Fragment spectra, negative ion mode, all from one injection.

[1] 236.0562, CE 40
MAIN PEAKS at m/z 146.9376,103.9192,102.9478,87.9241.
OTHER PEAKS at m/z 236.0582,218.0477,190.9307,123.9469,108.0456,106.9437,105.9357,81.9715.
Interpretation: Likely inorganic or metal-containing ion. (p = 0.80) The spectrum may be mixed. It comes off at 213 s.

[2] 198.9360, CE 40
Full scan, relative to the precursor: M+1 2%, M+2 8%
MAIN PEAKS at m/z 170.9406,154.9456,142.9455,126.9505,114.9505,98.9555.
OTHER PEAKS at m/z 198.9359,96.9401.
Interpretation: Likely inorganic or metal-containing ion. (p = 0.80). It comes off at 213 s.

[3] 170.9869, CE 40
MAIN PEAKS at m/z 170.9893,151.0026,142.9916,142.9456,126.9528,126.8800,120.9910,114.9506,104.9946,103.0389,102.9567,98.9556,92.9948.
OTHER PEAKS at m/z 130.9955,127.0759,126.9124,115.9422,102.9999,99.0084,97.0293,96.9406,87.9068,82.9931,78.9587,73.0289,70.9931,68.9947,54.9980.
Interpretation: Losses from the precursor: CO to 142.9916. The spectrum may be mixed. It comes off at 213 s.

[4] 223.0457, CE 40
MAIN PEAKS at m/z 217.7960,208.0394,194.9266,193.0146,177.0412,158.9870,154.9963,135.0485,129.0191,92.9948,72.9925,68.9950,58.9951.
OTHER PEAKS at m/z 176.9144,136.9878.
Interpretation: Best ion formula, uncertain: C7H11O8-. Another ion of the same compound would help confirm this. Some main peaks are unassigned, so the spectrum may be mixed. The spectrum may be mixed. It comes off at 214 s.

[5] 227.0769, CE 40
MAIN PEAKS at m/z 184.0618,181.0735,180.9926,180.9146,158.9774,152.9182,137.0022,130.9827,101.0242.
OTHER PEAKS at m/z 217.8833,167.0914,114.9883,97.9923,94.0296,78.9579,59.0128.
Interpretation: Likely metal adduct ion. (p = 0.51) The spectrum may be mixed. It comes off at 215 s.

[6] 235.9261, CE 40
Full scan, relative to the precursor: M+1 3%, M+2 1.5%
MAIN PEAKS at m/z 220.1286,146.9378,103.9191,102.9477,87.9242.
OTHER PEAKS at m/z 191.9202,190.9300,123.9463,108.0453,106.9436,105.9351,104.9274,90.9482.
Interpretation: Likely inorganic or metal-containing ion. (p = 0.80). It comes off at 216 s.

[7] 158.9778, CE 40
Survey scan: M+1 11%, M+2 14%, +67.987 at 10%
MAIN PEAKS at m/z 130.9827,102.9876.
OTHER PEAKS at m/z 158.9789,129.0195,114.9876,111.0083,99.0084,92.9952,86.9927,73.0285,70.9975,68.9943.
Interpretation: Reads as magnesium adduct ion (MgC3H3O6-). (p = 0.86). It comes off at 216 s.

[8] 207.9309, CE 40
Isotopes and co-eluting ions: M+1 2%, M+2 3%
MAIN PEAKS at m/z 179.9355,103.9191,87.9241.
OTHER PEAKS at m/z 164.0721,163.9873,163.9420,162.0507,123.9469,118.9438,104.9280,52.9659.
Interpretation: Likely inorganic or metal-containing ion. (p = 0.80). It comes off at 215 s.

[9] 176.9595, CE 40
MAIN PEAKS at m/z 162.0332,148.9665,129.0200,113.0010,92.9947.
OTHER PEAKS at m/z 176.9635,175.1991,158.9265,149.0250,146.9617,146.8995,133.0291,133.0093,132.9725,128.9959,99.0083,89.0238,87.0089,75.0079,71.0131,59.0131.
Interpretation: No confident match or formula. The spectrum may be mixed. It comes off at 214 s.

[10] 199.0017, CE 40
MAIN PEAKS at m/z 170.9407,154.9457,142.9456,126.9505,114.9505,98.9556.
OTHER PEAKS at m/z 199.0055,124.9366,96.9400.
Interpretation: Likely inorganic or metal-containing ion. (p = 0.80) The spectrum may be mixed. It comes off at 217 s.

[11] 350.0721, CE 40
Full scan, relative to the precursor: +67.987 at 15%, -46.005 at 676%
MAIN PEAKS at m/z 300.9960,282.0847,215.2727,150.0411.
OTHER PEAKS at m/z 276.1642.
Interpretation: Ion formula C11H13N5NaO7-; adduct and structure open. Another ion of the same compound would help confirm this. It comes off at 217 s.

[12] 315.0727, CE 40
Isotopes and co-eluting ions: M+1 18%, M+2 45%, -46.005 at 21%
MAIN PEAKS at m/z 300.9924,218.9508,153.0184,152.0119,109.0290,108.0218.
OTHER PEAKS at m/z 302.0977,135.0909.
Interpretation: Losses from the precursor: C6H10O5 to 153.0184. It comes off at 219 s.

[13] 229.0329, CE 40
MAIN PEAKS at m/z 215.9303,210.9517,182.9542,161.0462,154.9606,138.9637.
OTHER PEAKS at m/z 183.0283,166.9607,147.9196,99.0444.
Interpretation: Likely inorganic or metal-containing ion. (p = 0.80) The spectrum may be mixed. It comes off at 217 s.

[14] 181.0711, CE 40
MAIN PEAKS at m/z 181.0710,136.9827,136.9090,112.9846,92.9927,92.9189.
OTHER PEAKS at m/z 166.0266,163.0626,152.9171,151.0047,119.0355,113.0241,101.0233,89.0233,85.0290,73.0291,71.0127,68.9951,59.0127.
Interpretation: Ion formula C6H13O6-; adduct and structure open. This scan alone may not settle the call. Some main peaks are unassigned, so the spectrum may be mixed. The spectrum may be mixed. It comes off at 218 s.

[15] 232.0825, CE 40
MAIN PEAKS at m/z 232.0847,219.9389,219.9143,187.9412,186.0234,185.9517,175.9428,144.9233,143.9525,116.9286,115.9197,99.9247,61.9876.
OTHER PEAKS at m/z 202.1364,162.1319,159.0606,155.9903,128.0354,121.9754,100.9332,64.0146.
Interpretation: Likely inorganic or metal-containing ion. (p = 0.80) The spectrum may be mixed. It comes off at 214 s.

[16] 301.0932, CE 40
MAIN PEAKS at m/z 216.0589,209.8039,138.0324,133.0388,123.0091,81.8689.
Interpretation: Ion formula C13H17O8-; adduct and structure open. This scan alone may not settle the call. The spectrum may be mixed. It comes off at 213 s.

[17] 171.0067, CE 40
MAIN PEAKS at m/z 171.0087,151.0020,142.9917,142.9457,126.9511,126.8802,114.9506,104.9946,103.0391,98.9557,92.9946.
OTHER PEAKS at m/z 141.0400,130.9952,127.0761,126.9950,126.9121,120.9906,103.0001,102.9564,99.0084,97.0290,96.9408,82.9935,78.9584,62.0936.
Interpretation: Unassigned. The spectrum may be mixed. It comes off at 215 s.

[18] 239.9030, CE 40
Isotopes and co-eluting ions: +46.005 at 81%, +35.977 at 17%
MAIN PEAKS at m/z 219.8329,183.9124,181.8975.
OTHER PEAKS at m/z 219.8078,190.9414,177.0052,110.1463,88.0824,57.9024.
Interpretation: Best ion formula, uncertain: C6HCl3NO3-. This scan alone may not settle the call. It comes off at 217 s.

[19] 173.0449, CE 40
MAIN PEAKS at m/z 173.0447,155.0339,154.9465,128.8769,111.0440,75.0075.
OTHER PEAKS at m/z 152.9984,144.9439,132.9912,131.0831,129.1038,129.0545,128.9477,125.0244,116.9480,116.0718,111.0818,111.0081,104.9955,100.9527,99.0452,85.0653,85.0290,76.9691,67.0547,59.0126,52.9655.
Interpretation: Best ion formula, uncertain: C7H9O5-. The spectrum may be mixed. It comes off at 216 s.

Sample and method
Organism: Triticum aestivum
Mass spectrometer: Thermo Q Exactive HF-X Orbitrap
Extract: 80% methanol
Strain: Zhoumai 22
Method: negative polarity, C18
Material: grain
This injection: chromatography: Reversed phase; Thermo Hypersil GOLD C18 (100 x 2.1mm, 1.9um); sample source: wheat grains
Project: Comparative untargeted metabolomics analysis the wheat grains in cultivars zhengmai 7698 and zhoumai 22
